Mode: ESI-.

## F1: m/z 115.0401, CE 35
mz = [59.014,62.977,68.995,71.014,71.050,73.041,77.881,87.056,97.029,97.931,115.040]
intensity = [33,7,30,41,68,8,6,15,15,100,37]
label = ["C2H3O2- (C3H4O lost)","","","C3H3O2- (C2H4O lost)","C4H7O- (CO2 lost)","","","","C5H5O2- (H2O lost)","","C5H7O3- (precursor)"]
Identity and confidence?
Composition C5H7O3-; not identified further. (p = 1.00) The spectrum may be mixed. It comes off at 12.5 min.

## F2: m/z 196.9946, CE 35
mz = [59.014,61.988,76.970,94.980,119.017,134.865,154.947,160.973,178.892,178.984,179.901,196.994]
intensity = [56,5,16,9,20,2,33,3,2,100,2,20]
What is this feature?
Losses from the precursor: H2O to 178.984, C3H6 to 154.947. Tentative formulas, best first: C5H9O4S2- 0.82. The first would be C5H10O4S2 as [M-H]-. Under C5H9O4S2-: fragment formulas: 178.984 C5H7O3S2-, 154.947 C2H3O4S2-, 119.017 C4H7O2S-, 94.980 CH3O3S-, 76.970 CHO2S-, 59.014 C2H3O2-. It comes off at 12.5 min.

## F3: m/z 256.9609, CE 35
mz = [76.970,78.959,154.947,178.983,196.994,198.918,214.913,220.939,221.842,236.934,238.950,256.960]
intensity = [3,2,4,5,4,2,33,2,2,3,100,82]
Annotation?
Likely inorganic or metal-containing ion. (p = 0.80). It comes off at 12.4 min.

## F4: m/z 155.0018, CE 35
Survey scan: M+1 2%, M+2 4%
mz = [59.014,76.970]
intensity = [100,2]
label = ["C2H3O2- (CH4O3S lost)",""]
Which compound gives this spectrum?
Ion formula probably C3H7O5S-. This spectrum alone may not be enough to confirm it. (p = 0.84). It comes off at 12.5 min.
Chance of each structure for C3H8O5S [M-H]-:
- LLQ, O=S(=O)(O)CC(O)CO: 45%
- 2,2-dihydroxypropane-1-sulfonic acid, CC(O)(O)CS(=O)(=O)O: 3%
- none of these: 52%

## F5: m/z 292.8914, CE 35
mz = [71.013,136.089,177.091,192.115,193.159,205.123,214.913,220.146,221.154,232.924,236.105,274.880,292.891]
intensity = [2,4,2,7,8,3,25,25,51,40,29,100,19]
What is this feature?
Likely inorganic or metal-containing ion. A better scan would help confirm this. (p = 0.78) The spectrum may be mixed. It comes off at 12.4 min.

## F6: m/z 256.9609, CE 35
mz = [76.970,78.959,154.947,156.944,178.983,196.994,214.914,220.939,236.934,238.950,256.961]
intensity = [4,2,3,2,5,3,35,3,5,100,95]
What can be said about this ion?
Likely inorganic or metal-containing ion. (p = 0.80). It comes off at 12.5 min.

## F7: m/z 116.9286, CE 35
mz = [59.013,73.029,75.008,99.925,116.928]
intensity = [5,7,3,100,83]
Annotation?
Unassigned. It comes off at 12.5 min.

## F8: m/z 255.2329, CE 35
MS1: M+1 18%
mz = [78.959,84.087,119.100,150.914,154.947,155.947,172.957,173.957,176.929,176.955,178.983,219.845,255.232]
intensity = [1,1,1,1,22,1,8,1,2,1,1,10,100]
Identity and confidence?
Composition C16H31O2-; not identified further. It comes off at 12.5 min.

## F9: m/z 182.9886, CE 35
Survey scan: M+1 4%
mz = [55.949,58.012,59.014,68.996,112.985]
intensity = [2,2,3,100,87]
label = ["","","","CF3-","C2F3O2- (CHF3 lost)"]
What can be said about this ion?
Composition C3HF6O2-; not identified further. A better scan would help confirm this. (p = 0.98). It comes off at 12.5 min.

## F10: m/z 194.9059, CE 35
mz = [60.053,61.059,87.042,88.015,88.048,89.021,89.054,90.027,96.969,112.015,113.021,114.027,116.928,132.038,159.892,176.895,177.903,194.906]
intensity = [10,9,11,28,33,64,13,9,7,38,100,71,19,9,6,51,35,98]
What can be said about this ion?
Likely metal adduct ion. (p = 0.85) The spectrum may be mixed. It comes off at 12.4 min.

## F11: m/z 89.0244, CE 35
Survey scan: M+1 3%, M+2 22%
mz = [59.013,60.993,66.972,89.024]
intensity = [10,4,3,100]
label = ["C2H3O2- (CH2O lost)","CHO3- (C2H4 lost)","","C3H5O3- (precursor)"]
What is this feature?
Ion C3H5O3-, likely [M-H]- of C3H6O3; structure open. (p = 0.83). It comes off at 12.4 min.
Chance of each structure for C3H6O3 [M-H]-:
- 3-hydroxypropionic acid, O=C(O)CCO: 16%
- oxetane-2,2-diol, OC1(O)CCO1: 15%
- Methoxyacetic acid, COCC(=O)O: 7%
- 3-(hydroxymethyl)oxiran-2-ol, OCC1OC1O: 7%
- 2-methyloxirane-2,3-diol, CC1(O)OC1O: 6%
- none of these: 49%

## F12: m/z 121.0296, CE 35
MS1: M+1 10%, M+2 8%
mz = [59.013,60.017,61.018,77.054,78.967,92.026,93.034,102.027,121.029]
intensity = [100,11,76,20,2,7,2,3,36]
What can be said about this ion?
Ion C7H5O2-, likely [M-H]- of C7H6O2; structure open. It comes off at 12.5 min.

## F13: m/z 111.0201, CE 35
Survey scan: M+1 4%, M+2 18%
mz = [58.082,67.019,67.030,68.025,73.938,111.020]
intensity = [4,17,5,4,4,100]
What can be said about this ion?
Ion C4H3N2O2-, likely [M-H]- of C4H4N2O2; structure open. It comes off at 12.5 min.

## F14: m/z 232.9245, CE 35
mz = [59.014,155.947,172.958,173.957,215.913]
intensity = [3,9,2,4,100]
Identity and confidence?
Likely inorganic or metal-containing ion. (p = 0.80). It comes off at 12.4 min.

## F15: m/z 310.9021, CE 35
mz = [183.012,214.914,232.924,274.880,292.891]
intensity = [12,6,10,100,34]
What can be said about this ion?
Losses from the precursor: H2O to 292.891, 2 H2O to 274.880. It comes off at 12.5 min.

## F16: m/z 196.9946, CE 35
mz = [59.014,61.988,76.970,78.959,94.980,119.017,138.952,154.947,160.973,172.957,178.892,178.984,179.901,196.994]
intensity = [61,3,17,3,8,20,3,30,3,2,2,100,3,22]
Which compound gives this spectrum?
Losses from the precursor: H2O to 178.984, C3H6 to 154.947. Tentative formulas, best first: C5H9O4S2- 0.83. The first would be C5H10O4S2 as [M-H]-. Under C5H9O4S2-: peaks explained: 178.984 C5H7O3S2-, 154.947 C2H3O4S2-, 119.017 C4H7O2S-, 94.980 CH3O3S-, 76.970 CHO2S-, 59.014 C2H3O2-. It comes off at 12.4 min.

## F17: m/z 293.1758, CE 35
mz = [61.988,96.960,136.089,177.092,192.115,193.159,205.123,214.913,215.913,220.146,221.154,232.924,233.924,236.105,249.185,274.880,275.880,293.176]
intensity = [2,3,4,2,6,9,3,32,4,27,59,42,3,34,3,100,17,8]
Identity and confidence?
Ion C17H25O4-, likely [M-H]- of C17H26O4; structure open. Some main peaks are unassigned, so the spectrum may be mixed. The spectrum may be mixed. It comes off at 12.5 min.

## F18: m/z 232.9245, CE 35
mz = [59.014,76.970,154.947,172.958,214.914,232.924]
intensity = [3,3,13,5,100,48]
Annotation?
Likely inorganic or metal-containing ion. (p = 0.80). It comes off at 12.5 min.

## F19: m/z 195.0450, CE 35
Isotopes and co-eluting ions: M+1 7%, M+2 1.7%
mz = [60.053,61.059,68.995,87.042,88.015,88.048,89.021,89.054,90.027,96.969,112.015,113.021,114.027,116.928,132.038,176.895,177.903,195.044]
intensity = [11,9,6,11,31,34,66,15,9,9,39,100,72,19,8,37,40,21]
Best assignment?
Ion formula probably C5H11N2O4S-. This spectrum alone may not be enough to confirm it. Some main peaks are unassigned, so the spectrum may be mixed. It comes off at 12.5 min.

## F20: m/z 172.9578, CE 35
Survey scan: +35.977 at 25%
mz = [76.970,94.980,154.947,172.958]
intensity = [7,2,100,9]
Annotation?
Likely inorganic or metal-containing ion. A better scan would help confirm this. (p = 0.78). It comes off at 12.5 min.

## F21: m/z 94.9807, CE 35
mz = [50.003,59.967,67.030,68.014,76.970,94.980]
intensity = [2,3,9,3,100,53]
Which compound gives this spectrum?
Likely inorganic or metal-containing ion. (p = 0.80) The spectrum may be mixed. It comes off at 12.5 min.

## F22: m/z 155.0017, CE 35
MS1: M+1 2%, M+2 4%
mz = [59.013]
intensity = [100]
label = ["C2H3O2- (CH4O3S lost)"]
Annotation?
Ion formula probably C3H7O5S-. This spectrum alone may not be enough to confirm it. (p = 0.84). It comes off at 12.4 min.
Chance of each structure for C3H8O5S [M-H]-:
- LLQ, O=S(=O)(O)CC(O)CO: 45%
- 2,2-dihydroxypropane-1-sulfonic acid, CC(O)(O)CS(=O)(=O)O: 3%
- none of these: 52%

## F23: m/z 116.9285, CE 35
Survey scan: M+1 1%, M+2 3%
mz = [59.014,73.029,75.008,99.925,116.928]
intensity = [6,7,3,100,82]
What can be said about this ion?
Unassigned. It comes off at 12.4 min.

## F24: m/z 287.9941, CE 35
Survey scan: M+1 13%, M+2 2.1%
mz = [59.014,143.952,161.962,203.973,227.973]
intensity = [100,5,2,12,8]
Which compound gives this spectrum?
Fragments with one fitting formula: 59.014 C2H3O2-. Tentative formulas, best first: C8H8N3O5P2- 0.37. It comes off at 12.5 min.

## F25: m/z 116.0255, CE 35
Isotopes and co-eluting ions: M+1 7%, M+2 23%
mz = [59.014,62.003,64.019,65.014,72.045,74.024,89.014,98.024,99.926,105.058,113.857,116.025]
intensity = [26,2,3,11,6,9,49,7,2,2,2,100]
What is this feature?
Ion C6H2N3-, likely [M-H]- of C6H3N3; structure open. It comes off at 12.4 min.

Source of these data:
Species: Homo sapiens
MS platform: Thermo Orbitrap Fusion Lumos Tribrid
Clinical group: leukemia
Material: pre-infusion CD19 CAR-T cells
Method: HILIC negative mode
Sample metadata: sample source: CAR-T cells; outcome: Short term responders
Project: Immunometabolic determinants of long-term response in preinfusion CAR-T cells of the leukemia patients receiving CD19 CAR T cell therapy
